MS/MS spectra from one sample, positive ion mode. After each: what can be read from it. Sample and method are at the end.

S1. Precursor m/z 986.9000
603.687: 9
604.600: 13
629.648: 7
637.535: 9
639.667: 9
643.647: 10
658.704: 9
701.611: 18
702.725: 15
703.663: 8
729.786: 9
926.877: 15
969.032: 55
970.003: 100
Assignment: Ion formula probably C63H118NO6+. The selected precursor is its M+2 isotope peak. RT = 71.2 min

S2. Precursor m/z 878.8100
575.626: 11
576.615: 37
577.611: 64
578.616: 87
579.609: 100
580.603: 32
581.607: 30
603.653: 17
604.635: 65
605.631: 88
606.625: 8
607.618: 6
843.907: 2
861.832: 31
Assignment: Ion formula probably C55H106NO6+. The selected precursor is its M+2 isotope peak. RT = 71.2 min

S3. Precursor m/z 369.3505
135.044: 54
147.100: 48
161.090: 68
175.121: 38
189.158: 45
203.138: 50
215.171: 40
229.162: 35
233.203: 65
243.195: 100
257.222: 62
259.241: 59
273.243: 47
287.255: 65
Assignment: Composition C27H45+; not identified further. A better scan would help confirm this. Some main peaks are unassigned, so the spectrum may be mixed. RT = 71.2 min

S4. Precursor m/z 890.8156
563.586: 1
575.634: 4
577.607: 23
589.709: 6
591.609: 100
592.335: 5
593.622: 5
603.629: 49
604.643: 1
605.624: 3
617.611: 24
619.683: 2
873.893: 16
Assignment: Ion formula probably C56H108NO6+. A better scan would help confirm this. Confidence 0.76. RT = 71.2 min.
Peak assignments: 593.622 = C40H81O2+; 591.609 = C40H79O2+

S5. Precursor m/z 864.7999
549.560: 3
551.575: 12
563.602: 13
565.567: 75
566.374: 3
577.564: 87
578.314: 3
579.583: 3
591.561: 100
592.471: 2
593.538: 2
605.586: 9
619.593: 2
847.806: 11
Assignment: Composition C54H106NO6+; not identified further. A better scan would help confirm this. RT = 71.2 min

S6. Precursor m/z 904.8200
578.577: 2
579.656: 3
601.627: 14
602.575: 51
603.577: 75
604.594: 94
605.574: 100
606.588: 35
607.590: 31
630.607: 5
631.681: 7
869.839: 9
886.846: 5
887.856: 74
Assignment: Ion formula probably C57H108NO6+. The selected precursor is its M+2 isotope peak. RT = 71.2 min

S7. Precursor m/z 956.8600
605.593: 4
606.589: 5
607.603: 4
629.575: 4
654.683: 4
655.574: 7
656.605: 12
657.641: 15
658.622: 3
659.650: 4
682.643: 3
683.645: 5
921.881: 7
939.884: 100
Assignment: Ion formula probably C61H114NO6+. Some main peaks are unassigned, so the spectrum may be mixed. RT = 71.3 min

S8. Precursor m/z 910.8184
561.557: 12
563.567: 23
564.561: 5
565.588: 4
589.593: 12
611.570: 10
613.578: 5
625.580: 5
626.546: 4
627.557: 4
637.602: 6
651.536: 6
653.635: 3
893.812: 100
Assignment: Ion formula probably C59H108NO5+. A better scan would help confirm this. RT = 71.3 min

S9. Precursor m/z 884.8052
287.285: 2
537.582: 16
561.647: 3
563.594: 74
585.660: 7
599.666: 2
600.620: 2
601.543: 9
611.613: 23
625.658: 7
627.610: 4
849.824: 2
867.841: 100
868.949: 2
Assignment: Ion formula probably C57H106NO5+. A better scan would help confirm this. RT = 71.3 min

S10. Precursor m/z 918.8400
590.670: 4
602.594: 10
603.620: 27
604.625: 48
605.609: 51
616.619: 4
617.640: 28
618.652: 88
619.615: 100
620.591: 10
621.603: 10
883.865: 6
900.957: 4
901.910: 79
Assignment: Ion formula probably C58H110NO6+. The selected precursor is its M+2 isotope peak. RT = 71.3 min

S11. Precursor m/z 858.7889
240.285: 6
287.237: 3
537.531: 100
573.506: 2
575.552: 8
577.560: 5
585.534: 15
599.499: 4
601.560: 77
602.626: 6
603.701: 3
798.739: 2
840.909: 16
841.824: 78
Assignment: Ion formula probably C55H104NO5+. RT = 71.4 min

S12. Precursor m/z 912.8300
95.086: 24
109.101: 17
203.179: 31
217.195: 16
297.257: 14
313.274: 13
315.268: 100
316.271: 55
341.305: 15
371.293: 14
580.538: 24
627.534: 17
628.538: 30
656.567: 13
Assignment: Ion formula probably C59H108NO5+. The selected precursor is its M+2 isotope peak. Confidence 0.50. RT = 71.4 min

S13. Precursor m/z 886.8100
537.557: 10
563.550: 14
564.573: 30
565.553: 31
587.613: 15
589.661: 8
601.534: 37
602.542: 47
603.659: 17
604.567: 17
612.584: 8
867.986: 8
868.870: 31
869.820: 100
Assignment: Ion formula probably C57H106NO5+. The selected precursor is its M+2 isotope peak. RT = 71.4 min

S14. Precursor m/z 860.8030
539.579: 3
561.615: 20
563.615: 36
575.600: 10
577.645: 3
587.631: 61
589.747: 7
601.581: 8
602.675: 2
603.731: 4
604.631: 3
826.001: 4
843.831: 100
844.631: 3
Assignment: Ion formula probably C55H106NO5+. A better scan would help confirm this. RT = 71.5 min

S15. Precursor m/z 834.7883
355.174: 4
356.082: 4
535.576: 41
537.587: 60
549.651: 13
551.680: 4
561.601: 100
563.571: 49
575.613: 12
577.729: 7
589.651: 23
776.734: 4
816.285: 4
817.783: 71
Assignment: Ion formula probably C53H104NO5+. A better scan would help confirm this. RT = 71.5 min

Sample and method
Source: Mus musculus
Acquired on: LTQ Orbitrap Velos
Preparation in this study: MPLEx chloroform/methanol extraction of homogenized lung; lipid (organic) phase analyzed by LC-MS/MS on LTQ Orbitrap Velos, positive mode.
Sample metadata: method: lipidomics LC-MS/MS positive mode, LTQ Orbitrap Velos; material: lung; time: 7 days
Dataset: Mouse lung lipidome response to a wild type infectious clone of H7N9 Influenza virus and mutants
